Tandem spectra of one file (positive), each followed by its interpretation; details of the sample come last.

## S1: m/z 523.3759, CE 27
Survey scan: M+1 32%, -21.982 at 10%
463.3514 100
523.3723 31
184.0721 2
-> Mass differences fit C2H4O2 to 463.3514. Ion formula probably C32H52NaO4+. Confidence 0.73. Eluted at 6.2 min.

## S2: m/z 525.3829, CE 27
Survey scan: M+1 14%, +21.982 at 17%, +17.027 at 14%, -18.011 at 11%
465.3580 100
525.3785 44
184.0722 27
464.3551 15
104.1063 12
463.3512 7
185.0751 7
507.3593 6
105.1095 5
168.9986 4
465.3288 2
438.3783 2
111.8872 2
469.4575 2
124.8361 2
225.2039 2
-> Mass differences fit C2H4O2 to 465.3580. Ion formula probably C32H52NaO4+. The selected precursor is its M+2 isotope peak. Eluted at 6.2 min.

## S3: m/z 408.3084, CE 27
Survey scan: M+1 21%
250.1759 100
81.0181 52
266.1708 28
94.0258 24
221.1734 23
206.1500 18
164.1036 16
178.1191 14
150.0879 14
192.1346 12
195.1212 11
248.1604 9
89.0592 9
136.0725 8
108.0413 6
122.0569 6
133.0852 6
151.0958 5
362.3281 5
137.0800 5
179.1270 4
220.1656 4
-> Low-mass fragments fit 151.0958 C6H15O4+, 137.0800 C5H13O4+, 133.0852 C6H13O3+, 89.0592 C4H9O2+. Formula candidates: C22H43NNaO4+ (score 0.52, explains 97%). If right, neutral C22H43NO4, [M+Na]+. Eluted at 6.2 min.

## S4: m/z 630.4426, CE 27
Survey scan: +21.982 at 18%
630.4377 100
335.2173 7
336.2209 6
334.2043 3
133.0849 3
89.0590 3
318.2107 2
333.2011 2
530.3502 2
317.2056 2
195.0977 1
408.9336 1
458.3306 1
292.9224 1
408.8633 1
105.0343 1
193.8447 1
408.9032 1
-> Ion formula probably C36H62NaO7+. The selected precursor is its M+1 isotope peak. Eluted at 6.2 min.

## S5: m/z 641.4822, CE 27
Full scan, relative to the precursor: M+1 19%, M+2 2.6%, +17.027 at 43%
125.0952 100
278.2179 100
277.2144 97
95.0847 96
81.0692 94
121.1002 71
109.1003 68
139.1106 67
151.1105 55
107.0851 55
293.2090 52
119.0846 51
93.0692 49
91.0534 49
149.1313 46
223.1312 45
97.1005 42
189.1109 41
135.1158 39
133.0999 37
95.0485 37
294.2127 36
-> Ion formula probably C33H69O11+. This ion alone may not settle the call. Confidence 0.54. Eluted at 6.2 min.

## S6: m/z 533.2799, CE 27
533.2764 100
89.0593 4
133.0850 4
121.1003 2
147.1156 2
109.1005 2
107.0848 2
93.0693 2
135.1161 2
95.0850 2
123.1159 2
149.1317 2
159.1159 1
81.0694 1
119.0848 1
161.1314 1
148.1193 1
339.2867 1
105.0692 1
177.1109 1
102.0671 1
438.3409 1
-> Low-mass fragments fit 147.1156 C11H15+, 135.1161 C10H15+, 133.0850 C6H13O3+, 121.1003 C9H13+, 109.1005 C8H13+, 107.0848 C8H11+, 93.0693 C7H9+, 89.0593 C4H9O2+. Possible markers: 133.0850 (polyethylene glycol unit), 89.0593 (polyethylene glycol unit). Formula candidates: C22H45O14+ (score 0.59, explains 96%). If right, neutral C22H44O14, [M+H]+. The spectrum may be mixed. Eluted at 6.2 min.

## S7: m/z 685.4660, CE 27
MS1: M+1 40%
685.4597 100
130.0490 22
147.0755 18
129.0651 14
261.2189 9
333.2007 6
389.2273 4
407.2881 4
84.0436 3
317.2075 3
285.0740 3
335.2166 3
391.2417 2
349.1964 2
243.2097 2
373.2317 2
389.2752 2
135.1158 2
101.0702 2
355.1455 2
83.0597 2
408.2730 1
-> Low-mass fragments fit 147.0755 C5H11N2O3+, 135.1158 C10H15+, 130.0490 C5H8NO3+, 129.0651 C5H9N2O2+, 101.0702 C4H9N2O+, 84.0436 C4H6NO+, 83.0597 C4H7N2+. Formula candidates: C35H66N4O7P+ (score 0.35, explains 100%). Eluted at 6.2 min.

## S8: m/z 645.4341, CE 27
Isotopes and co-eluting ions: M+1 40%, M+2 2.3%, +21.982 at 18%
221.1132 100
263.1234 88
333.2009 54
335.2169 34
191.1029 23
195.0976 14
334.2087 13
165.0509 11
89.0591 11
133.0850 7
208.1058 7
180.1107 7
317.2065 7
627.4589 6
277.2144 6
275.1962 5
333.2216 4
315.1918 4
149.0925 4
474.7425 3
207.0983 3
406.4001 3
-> Ion formula probably C36H62NaO8+. This ion alone may not settle the call. Confidence 0.72. Eluted at 6.2 min.

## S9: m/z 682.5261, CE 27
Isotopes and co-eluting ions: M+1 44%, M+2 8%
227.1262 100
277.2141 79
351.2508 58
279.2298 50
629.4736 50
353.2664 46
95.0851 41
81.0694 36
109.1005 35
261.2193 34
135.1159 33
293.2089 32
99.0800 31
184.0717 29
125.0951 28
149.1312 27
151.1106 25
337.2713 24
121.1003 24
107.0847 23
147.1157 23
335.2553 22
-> Peaks explained: 277.2141 C18H29O2+, 227.1262 C12H19O4+. Ion formula probably C39H72NO8+. Eluted at 6.2 min.

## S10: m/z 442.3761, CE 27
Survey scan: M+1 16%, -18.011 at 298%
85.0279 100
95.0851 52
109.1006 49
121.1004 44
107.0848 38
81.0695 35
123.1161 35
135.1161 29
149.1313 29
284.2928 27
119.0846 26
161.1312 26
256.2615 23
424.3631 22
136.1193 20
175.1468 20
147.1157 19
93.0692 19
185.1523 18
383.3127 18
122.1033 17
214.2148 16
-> Mass differences fit H2O to 424.3631. The ion is C30H49O2+. The selected precursor is its M+1 isotope peak. Confidence 0.98. Eluted at 6.2 min.

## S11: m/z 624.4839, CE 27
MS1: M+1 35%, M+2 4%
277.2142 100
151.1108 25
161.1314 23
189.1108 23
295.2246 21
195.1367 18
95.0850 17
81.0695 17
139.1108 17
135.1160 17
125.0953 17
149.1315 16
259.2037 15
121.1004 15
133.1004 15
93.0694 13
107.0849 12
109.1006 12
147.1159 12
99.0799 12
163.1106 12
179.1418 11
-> Ion formula probably C36H66NO7+. Confidence 0.51. Eluted at 6.2 min.

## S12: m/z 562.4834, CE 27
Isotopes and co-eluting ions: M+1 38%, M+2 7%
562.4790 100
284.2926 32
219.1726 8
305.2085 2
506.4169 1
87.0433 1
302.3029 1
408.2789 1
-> Ion formula probably C35H64NO4+. This scan alone may not settle the call. Confidence 0.85. Eluted at 6.2 min.

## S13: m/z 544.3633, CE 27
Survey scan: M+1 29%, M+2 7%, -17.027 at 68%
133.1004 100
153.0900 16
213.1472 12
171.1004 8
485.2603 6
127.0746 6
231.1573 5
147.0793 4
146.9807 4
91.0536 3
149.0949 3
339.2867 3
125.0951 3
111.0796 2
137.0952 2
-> Assigned ions: 153.0900 C9H13O2+, 133.1004 C10H13+. Ion formula probably C32H50NO6+. Confidence 0.69. Eluted at 6.2 min.

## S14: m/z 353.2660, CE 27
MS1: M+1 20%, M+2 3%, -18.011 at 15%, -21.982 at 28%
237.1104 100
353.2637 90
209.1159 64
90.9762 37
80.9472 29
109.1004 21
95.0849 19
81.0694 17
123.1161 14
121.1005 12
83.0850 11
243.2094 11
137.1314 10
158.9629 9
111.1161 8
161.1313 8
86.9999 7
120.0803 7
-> Ion formula probably C19H38NaO4+. Eluted at 6.2 min.

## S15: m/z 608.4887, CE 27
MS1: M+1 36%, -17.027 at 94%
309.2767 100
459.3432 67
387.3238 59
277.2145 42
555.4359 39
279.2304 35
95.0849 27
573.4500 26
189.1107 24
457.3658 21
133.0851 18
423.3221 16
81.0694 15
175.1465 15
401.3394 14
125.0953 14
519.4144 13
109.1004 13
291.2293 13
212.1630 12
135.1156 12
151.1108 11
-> Mass differences fit H2O + NH3 to 573.4500. Ion C36H66NO6+, likely [M+NH4]+ of C36H62O6; structure open. This ion alone may not settle the call. Confidence 0.72. Eluted at 6.2 min.

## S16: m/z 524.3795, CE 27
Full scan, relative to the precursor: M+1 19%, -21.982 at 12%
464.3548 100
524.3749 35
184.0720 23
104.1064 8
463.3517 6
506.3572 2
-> Mass differences fit C2H4O2 to 464.3548. The ion is C32H52NaO4+. The selected precursor is its M+1 isotope peak. Eluted at 6.2 min.

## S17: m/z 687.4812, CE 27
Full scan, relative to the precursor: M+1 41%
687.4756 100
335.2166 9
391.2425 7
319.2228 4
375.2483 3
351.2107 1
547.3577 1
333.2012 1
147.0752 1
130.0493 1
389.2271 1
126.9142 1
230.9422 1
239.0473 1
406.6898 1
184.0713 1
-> Low-mass fragments fit 147.0752 C5H11N2O3+, 130.0493 C5H8NO3+. Formula candidates: C35H68N4O7P+ (score 0.39, explains 92%). Eluted at 6.2 min.

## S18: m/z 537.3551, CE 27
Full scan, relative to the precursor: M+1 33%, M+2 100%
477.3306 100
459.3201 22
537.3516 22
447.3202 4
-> Mass differences fit C2H4O2 to 477.3306. Peaks explained: 477.3306 C30H46NaO3+, 459.3201 C30H44NaO2+, 447.3202 C29H44NaO2+. Ion formula probably C32H50NaO5+. Confidence 0.69. Eluted at 6.2 min.
Structure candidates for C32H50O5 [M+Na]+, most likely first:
- 37% Alisol B 23-acetate, CC(=O)OC(CC(C)C1=C2CC(O)C3C4(C)CCC(=O)C(C)(C)C4CCC3(C)C2(C)CC1)C1OC1(C)C
- 9% Integracide B, C=C(CCC(C)C1CC=C2C3=C(C(O)C(OC(C)=O)C21C)C1(C)CC(O)C(O)C(C)(C)C1CC3)C(C)C
- 54% not listed

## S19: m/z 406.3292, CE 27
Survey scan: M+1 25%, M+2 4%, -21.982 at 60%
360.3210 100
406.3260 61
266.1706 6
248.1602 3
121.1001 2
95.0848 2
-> Mass differences fit CH2O2 to 360.3210. The ion is C23H45NNaO3+. This scan alone may not settle the call. Confidence 0.90. Eluted at 6.2 min.
Structure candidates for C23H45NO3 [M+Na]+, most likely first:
- 25% Serinolamide A, CCCCCCCCCCCCCC=CCCC(=O)N(C)C(CO)COC
- 75% not listed

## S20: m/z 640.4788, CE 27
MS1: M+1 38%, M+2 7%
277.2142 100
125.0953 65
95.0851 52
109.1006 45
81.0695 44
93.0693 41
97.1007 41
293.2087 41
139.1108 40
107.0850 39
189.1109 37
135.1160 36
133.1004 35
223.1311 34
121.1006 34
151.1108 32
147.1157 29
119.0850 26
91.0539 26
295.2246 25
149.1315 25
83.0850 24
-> Ion C36H66NO8+, likely [M+NH4]+ of C36H62O8; structure open. Confidence 0.73. Eluted at 6.2 min.

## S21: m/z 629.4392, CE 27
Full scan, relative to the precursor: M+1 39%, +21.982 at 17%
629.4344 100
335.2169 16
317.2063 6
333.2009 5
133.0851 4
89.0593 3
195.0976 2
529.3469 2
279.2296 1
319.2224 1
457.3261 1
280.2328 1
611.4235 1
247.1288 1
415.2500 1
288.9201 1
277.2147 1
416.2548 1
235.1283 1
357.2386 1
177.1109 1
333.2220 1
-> Ion C36H62NaO7+, likely [M+Na]+ of C36H62O7; structure open. Confidence 0.77. Eluted at 6.2 min.

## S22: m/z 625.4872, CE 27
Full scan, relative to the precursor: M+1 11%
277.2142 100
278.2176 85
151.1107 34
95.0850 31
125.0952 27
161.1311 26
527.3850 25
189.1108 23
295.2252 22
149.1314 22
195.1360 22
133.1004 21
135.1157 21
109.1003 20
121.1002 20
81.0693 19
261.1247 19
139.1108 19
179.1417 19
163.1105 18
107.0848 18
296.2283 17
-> Low-mass fragments fit 161.1311 C12H17+, 151.1107 C10H15O+, 149.1314 C11H17+, 135.1157 C10H15+, 133.1004 C10H13+, 125.0952 C8H13O+, 109.1003 C8H13+, 95.0850 C7H11+. Eluted at 6.2 min.

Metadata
Source: Helicoverpa armigera
MS platform: Thermo Fusion Tribrid Orbitrap
Treatment: artificial diet (control)
Method: positive mode
Material: whole larvae
Time: early response (0.5-6 h)
Medium: artificial diet
Sample metadata: sample source: Early
Project: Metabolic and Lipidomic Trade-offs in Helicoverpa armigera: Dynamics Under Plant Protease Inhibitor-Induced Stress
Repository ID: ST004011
